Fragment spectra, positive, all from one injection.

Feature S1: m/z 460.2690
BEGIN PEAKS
> 107.0860 ; intensité 20
> 119.0857 ; intensité 504 <C9H11+>
> 133.0658 ; intensité 14
> 135.0807 ; intensité 150 <C9H11O+>
> 147.0650 ; intensité 14
> 281.1382 ; intensité 94 <C15H21O5+>
> 295.1175 ; intensité 19
> 397.2003 ; intensité 16
> 415.2121 ; intensité 675 <C24H31O6+>
> 460.2703 ; intensité 999 <C26H38NO6+ (precursor)>
END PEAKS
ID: Tentative composition C26H38NO6+. Retention 32 s.

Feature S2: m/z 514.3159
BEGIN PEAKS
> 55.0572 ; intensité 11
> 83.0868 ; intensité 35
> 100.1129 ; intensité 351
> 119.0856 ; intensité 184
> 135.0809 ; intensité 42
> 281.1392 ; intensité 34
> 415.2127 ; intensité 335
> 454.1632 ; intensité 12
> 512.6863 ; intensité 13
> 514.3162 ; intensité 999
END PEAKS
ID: Small ions: 119.0856 C9H11+, 100.1129 C6H14N+, 83.0868 C6H11+. Tentative formulas, best first: C30H44NO6+, score 0.40. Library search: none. Retention 43 s.

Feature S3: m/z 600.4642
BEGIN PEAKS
> 89.0604 ; intensité 34 <C4H9O2+>
> 133.0873 ; intensité 53 <C6H13O3+>
> 177.1179 ; intensité 30
> 186.1598 ; intensité 48
> 371.2281 ; intensité 45 <C16H35O9+>
> 415.2084 ; intensité 69
> 415.2532 ; intensité 169 <C18H39O10+>
> 583.4326 ; intensité 49
> 583.4515 ; intensité 35
> 600.4667 ; intensité 999 <C30H66NO10+ (precursor)>
END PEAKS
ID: Tentatively Polidocanol, CCCCCCCCCCCCOCCOCCOCCOCCOCCOCCOCCOCCOCCO or a related isomer (C30H62O10, [M+NH4]+). Retention 43 s.
Chance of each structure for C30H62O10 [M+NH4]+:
- Polidocanol, CCCCCCCCCCCCOCCOCCOCCOCCOCCOCCOCCOCCOCCO 0.58
- none of these 0.42

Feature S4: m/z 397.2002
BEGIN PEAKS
> 107.0852 ; intensité 87 <C8H11+>
> 119.0855 ; intensité 172 <C9H11+>
> 133.0646 ; intensité 108 <C9H9O+>
> 135.0803 ; intensité 261 <C9H11O+>
> 145.0992 ; intensité 40
> 157.1013 ; intensité 33 <C12H13+>
> 199.1128 ; intensité 46 <C14H15O+>
> 207.1016 ; intensité 211 <C12H15O3+>
> 263.1278 ; intensité 267 <C15H19O4+>
> 397.2019 ; intensité 999 <C24H29O5+ (precursor)>
END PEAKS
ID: Tentative composition C24H29O5+. Retention 63 s.
Chance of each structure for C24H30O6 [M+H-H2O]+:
- Dimethyldibenzylidene sorbitol, Cc1ccc(C2OC3COC(c4ccc(C)c(C)c4)OC3C(C(O)CO)O2)cc1C 0.10
- Cc1cc(C)cc(C2OC3COC(c4cc(C)cc(C)c4)OC3C(C(O)CO)O2)c1 0.03
- none of these 0.87

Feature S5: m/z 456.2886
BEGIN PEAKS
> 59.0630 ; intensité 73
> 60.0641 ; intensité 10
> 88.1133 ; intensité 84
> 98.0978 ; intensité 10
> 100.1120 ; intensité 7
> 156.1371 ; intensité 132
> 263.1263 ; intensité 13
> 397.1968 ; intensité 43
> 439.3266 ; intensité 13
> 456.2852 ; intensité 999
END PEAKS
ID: Small ions: 100.1120 C6H14N+, 98.0978 C6H12N+, 88.1133 C5H14N+. No confident formula. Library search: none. Retention 66 s.

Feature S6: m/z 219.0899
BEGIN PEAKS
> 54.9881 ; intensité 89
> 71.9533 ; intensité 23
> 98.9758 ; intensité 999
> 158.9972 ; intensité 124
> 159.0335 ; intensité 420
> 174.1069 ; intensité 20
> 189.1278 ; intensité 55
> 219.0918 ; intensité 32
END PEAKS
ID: Likely metal adduct ion. Retention 70 s.

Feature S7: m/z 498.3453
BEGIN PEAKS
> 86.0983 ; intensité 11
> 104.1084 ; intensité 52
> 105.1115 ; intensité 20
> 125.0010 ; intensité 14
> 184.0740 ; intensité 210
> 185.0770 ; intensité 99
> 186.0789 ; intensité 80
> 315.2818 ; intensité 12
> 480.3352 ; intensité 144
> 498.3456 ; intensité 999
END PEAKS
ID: Tentative composition C24H51NO7P+. The selected precursor is its M+2 isotope peak. Retention 93 s.

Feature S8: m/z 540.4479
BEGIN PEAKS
> 89.0607 ; intensité 54
> 133.0858 ; intensité 109
> 177.1121 ; intensité 54
> 221.1397 ; intensité 17
> 239.1501 ; intensité 13
> 283.1759 ; intensité 18 <C12H27O7+>
> 327.2023 ; intensité 450 <C14H31O8+>
> 523.4224 ; intensité 82 <C28H59O8+>
> 540.4489 ; intensité 999 <C28H62NO8+ (precursor)>
END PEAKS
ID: Likely formula C28H58O8 ([M+NH4]+, ion C28H62NO8+). Retention 138 s.
Chance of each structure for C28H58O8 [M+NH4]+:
- CCCCCCCCCCCCCCOCCOCCOCCOCCOCCOCCOCCO 0.26
- CCCCCCCCCCCCC(C)OCCOCCOCCOCCOCCOCCOCCO (in silico) 0.06
- none of these 0.68

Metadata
Organism or sample type: Rattus norvegicus
Strain: low capacity runner (LCR)
Time: 4 week of age
Method: RP LC-QTOF
Treatment: untrained control
Sex: Male
Material: plasma
Title: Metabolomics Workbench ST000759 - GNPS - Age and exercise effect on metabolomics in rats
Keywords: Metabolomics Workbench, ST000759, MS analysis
